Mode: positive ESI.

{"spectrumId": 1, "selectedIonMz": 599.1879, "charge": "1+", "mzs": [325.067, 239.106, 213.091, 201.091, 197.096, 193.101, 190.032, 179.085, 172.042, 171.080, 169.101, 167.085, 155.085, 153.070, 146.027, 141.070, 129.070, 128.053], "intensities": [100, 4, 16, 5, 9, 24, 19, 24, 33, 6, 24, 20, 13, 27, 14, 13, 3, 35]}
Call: Small ions: 169.101 C13H13+, 155.085 C12H11+, 141.070 C11H9+. Retention time: 5.0 min.

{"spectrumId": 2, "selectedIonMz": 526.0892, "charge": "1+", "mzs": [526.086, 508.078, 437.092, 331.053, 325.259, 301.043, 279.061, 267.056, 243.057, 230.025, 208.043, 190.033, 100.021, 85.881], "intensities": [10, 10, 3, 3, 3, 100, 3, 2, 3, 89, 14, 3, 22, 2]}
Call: Likely formula C23H25N3O4S3 ([M+Na]+, ion C23H25N3NaO4S3+). This ion alone may not settle the call. Estimated probability 0.74. Retention time: 5.2 min.
Peak assignments: 100.021 = C4H6NS+; 208.043 = C10H10NO2S+; 301.043 = C13H14N2NaOS2+; 508.078 = C23H23N3NaO3S3+ loss of H2O; 526.086 = C23H25N3NaO4S3+ (precursor)

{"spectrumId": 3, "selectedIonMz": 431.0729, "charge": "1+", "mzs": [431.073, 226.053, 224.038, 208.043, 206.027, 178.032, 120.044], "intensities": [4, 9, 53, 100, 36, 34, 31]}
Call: Tentative formulas, best first: C20H19N2O5S2+ (score 0.44, explains 97%). Retention time: 5.3 min.

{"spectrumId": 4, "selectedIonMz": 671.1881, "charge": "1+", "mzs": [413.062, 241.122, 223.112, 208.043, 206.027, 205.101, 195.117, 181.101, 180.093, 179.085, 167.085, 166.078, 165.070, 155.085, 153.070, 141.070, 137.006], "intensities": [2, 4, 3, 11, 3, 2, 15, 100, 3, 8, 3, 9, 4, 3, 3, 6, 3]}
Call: Small ions: 141.070 C11H9+. Tentative formulas, best first: C23H35N4O19+ (score 0.11, explains 96%). Retention time: 5.3 min.

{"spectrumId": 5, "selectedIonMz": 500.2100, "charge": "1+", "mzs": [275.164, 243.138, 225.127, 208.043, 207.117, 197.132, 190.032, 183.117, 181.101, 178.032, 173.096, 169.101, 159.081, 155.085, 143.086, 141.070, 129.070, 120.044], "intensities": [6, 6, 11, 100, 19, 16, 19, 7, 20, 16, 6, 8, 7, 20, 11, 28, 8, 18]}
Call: Best ion formula, uncertain: C27H34NO6S+. This ion alone may not settle the call. Estimated probability 0.69. Retention time: 5.1 min.
Peak assignments: 120.044 = C7H6NO+; 129.070 = C10H9+; 141.070 = C11H9+; 143.086 = C11H11+; 155.085 = C12H11+; 159.081 = C11H11O+; 169.101 = C13H13+; 173.096 = C12H13O+; 178.032 = C9H8NOS+; 181.101 = C14H13+; 183.117 = C14H15+; 190.032 = C10H8NOS+; 197.132 = C15H17+; 207.117 = C16H15+; 208.043 = C10H10NO2S+; 225.127 = C16H17O+; 243.138 = C16H19O2+; 275.164 = C17H23O3+

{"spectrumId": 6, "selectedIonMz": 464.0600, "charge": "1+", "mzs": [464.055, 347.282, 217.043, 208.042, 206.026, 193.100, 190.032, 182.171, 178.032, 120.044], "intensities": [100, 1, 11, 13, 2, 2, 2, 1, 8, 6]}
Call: Tentative formulas, best first: C15H18N3O12S+ (score 0.25, explains 87%). Retention time: 4.9 min.

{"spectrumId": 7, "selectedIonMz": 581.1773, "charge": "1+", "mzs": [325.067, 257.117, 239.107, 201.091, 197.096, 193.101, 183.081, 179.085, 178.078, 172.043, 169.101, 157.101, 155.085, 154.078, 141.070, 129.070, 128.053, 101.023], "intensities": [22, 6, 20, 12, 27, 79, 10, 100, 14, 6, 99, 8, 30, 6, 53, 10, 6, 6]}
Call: Small ions: 169.101 C13H13+, 157.101 C12H13+, 155.085 C12H11+, 141.070 C11H9+, 129.070 C10H9+, 101.023 C4H5O3+. Tentative formulas, best first: C27H34O12P+ (score 0.24, explains 97%); C32H30NaO9+ (score 0.11, explains 95%). Retention time: 5.3 min.

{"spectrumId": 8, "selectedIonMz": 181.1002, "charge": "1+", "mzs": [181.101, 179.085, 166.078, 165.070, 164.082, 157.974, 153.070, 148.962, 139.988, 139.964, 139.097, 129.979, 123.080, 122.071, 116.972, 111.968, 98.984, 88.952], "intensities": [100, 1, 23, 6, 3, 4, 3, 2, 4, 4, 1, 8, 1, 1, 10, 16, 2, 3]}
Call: Best ion formula, uncertain: C14H13+. Retention time: 5.1 min.

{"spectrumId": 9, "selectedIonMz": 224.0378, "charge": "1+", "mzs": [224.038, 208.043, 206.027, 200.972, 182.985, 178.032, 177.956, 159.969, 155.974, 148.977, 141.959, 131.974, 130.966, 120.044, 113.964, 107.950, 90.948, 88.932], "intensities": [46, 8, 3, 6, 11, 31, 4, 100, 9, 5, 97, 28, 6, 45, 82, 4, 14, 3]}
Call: The ion is C10H10NO3S+. Estimated probability 1.00. Retention time: 5.3 min.
Peak assignments: 113.964 = C3NO2S+ loss of C7H10O; 120.044 = C7H6NO+ loss of C3H4O2S; 131.974 = C3H2NO3S+ loss of C7H8; 141.959 = C4NO3S+ loss of C6H10; 178.032 = C9H8NOS+ loss of CH2O2; 224.038 = C10H10NO3S+ (precursor)

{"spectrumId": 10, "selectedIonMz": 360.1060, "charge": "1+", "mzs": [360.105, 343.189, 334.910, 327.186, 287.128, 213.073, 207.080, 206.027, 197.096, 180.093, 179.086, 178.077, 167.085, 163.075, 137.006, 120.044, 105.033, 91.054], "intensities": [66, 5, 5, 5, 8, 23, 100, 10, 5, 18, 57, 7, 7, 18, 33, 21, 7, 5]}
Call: Best ion formula, uncertain: C22H18NO2S+. Estimated probability 0.51. Retention time: 5.2 min.
Peak assignments: 91.054 = C7H7+; 105.033 = C7H5O+; 120.044 = C7H6NO+; 137.006 = C7H5OS+; 163.075 = C10H11O2+ loss of C12H7NS; 167.085 = C13H11+ loss of C9H7NO2S; 179.086 = C14H11+ loss of C8H7NO2S; 180.093 = C14H12+•; 197.096 = C14H13O+ loss of C8H5NOS; 206.027 = C10H8NO2S+ loss of C12H10; 207.080 = C15H11O+ loss of C7H7NOS; 213.073 = C14H13S+ loss of C8H5NO2; 360.105 = C22H18NO2S+ (precursor)

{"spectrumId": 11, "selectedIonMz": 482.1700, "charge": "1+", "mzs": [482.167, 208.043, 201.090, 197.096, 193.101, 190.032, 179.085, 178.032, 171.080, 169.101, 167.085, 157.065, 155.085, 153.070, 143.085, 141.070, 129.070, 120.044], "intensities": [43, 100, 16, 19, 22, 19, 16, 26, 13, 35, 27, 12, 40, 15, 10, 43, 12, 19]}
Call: Small ions: 169.101 C13H13+, 155.085 C12H11+, 143.085 C11H11+, 141.070 C11H9+, 129.070 C10H9+. Tentative formulas, best first: C19H32NO11S+ (score 0.11, explains 100%). Retention time: 5.0 min.

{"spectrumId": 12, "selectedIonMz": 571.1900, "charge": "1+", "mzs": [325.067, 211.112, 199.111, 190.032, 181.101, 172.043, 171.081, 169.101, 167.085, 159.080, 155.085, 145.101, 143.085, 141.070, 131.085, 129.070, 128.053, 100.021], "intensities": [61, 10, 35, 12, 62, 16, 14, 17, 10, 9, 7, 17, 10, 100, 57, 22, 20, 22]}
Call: Likely formula C29H34N2O6S2 ([M+H]+, ion C29H35N2O6S2+). A better scan would help confirm this. Estimated probability 0.71. Retention time: 5.0 min.
Peak assignments: 100.021 = C4H6NS+; 128.053 = C6H10NS+; 129.070 = C10H9+; 131.085 = C10H11+; 141.070 = C11H9+; 143.085 = C11H11+; 145.101 = C11H13+; 155.085 = C12H11+; 159.080 = C11H11O+; 169.101 = C13H13+; 171.081 = C12H11O+; 172.043 = C7H10NO2S+; 190.032 = C10H8NOS+; 199.111 = C14H15O+; 325.067 = C14H17N2O3S2+

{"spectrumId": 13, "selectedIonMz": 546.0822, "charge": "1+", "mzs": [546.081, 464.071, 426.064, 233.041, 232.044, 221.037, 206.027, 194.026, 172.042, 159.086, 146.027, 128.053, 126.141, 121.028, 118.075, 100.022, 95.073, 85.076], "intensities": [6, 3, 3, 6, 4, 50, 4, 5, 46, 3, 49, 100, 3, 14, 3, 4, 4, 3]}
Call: Tentative formulas, best first: C26H21NNaO9S+ (score 0.38, explains 91%). Retention time: 5.2 min.

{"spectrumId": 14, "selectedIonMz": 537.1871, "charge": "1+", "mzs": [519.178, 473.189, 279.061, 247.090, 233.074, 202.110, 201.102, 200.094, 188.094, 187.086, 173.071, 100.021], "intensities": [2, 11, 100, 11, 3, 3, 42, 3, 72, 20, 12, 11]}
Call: Tentative formulas, best first: C29H33N2O4S2+ (score 0.14, explains 100%); C23H34N2NaO9S+ (score 0.10, explains 100%). Retention time: 5.1 min.

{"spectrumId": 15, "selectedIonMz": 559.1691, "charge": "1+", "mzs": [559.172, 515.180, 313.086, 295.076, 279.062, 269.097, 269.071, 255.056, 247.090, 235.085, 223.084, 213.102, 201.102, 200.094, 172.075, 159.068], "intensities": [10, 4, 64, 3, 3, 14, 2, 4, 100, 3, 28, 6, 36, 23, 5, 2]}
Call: Tentative formulas, best first: C28H28N2NaO9+ (score 0.13, explains 100%). Retention time: 5.1 min.

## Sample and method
Sample origin: Pseudomonas
MS platform: Q Exactive
Study design: Bioactivity-guided fractionation of a crude Pseudomonas extract. The extract was separated by solid-phase extraction steps and numbered fractions, which were analysed by LC-MS/MS.
Fraction: 4
Data set: Fractions Pseudomonas
